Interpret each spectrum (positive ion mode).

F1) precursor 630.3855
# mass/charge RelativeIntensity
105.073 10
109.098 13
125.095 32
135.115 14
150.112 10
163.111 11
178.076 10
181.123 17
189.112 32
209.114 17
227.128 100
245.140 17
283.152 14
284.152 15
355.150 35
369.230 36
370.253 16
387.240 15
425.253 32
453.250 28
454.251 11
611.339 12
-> Fragments with one fitting formula: 150.112 C6H16NO3+. Elutes at 5.5 min.

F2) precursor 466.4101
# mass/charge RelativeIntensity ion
85.101 28 C6H13+
89.060 42
97.100 9
107.071 7
133.085 100
134.091 10
135.094 7
151.098 12
155.182 8
167.105 7
175.136 8
177.110 36
195.121 23
196.128 12
221.141 8
239.148 52 C10H23O6+
240.011 8
240.153 12
270.323 7
393.182 7
449.384 33 C25H53O6+ (NH3 lost)
450.388 8
-> Best ion formula, uncertain: C25H56NO6+. This spectrum alone may not be enough to confirm it. Elutes at 7.6 min.
Possible structures for C25H52O6 [M+NH4]+ (probability): CCCCCCCCCCCCCCCOCCOCCOCCOCCOCCO 0.15; other 0.85

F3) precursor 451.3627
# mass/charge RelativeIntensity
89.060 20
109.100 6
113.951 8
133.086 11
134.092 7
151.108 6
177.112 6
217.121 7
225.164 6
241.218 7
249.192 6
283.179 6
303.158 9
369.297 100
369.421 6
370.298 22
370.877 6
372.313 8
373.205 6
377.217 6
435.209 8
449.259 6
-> Best ion formula, uncertain: C24H51O7+. Elutes at 6.6 min.

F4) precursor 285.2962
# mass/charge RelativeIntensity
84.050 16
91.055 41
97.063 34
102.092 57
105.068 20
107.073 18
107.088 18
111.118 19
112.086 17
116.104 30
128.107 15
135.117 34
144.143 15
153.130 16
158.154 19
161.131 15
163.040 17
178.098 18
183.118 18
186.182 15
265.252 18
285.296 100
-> No confident match or formula. Elutes at 7.7 min.

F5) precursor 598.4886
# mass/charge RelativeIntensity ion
89.060 29
117.091 25 C6H13O2+
127.144 12
133.085 100
134.088 12
135.118 11 C10H15+
137.133 9 C10H17+
155.178 11
177.112 64
211.245 19
221.139 10
283.171 14
299.295 27 C19H39O2+
327.202 19 C14H31O8+
343.319 15
371.232 16
413.340 13
449.389 8
537.421 8
581.461 15 C31H65O9+ (NH3 lost)
582.463 18
598.485 13 C31H68NO9+ (precursor)
-> C31H68NO9+; most likely C31H64O9 as [M+NH4]+. No structure assigned. Elutes at 7.5 min.
Possible structures for C31H64O9 [M+NH4]+ (probability): CCCCCCCCCCCCCCCOCCOCCOCCOCCOCCOCCOCCOCCO 0.21; other 0.79

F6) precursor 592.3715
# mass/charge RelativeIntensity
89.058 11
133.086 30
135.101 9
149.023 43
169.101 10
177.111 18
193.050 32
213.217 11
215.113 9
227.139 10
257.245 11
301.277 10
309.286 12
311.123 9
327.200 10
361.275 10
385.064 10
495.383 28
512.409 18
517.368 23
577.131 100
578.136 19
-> Best ion formula, uncertain: C26H58NO11S+. A better scan would help confirm this. Some main peaks are unassigned, so the spectrum may be mixed. Elutes at 6.0 min.

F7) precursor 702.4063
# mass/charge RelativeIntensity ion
227.127 4
605.424 100 C30H62NaO10+ (H3NO3S lost)
606.426 32
607.429 9
699.445 10
700.444 7
-> Best ion formula, uncertain: C30H65NNaO13S+. Another ion of the same compound would help confirm this. Elutes at 6.0 min.

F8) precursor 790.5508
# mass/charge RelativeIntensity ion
105.069 5
133.086 6 C6H13O3+
177.113 5 C8H17O4+
184.073 8
189.114 6
227.106 6 C15H15O2+
227.127 7 C12H19O4+
227.167 5
227.201 100 C14H27O2+
228.207 11
271.228 6 C16H31O3+
320.193 4
383.199 6 C27H27O2+
415.230 7
427.205 9
428.212 5 C17H34NO11+
547.338 5
693.483 10 C36H69O12+ (C2H11NO3 lost)
694.420 4
748.456 4
-> Tentatively CCCCCCCCCCCC(=O)OCCOCCOCCOCCOCCOCCOCCOCCOCCOCCOCCOCCOCCO or a related isomer (C38H76O15, [M+NH4]+). Likely class: Fatty Acyls. A better scan would help confirm this. Elutes at 6.2 min.
Possible structures for C38H76O15 [M+NH4]+ (probability): CCCCCCCCCCCC(=O)OCCOCCOCCOCCOCCOCCOCCOCCOCCOCCOCCOCCOCCO 0.67; other 0.33

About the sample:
Species: Homo sapiens
Mass spectrometer: maXis
This injection: clinical group: transplant recipients, chronic illness; side: Left; time: clinic visit; extract: methanol 100%; material: hand skin swab; treatment: immunosuppressant therapy after organ transplant; method: reverse phase C18, ESI positive, maXis Impact HD
Dataset: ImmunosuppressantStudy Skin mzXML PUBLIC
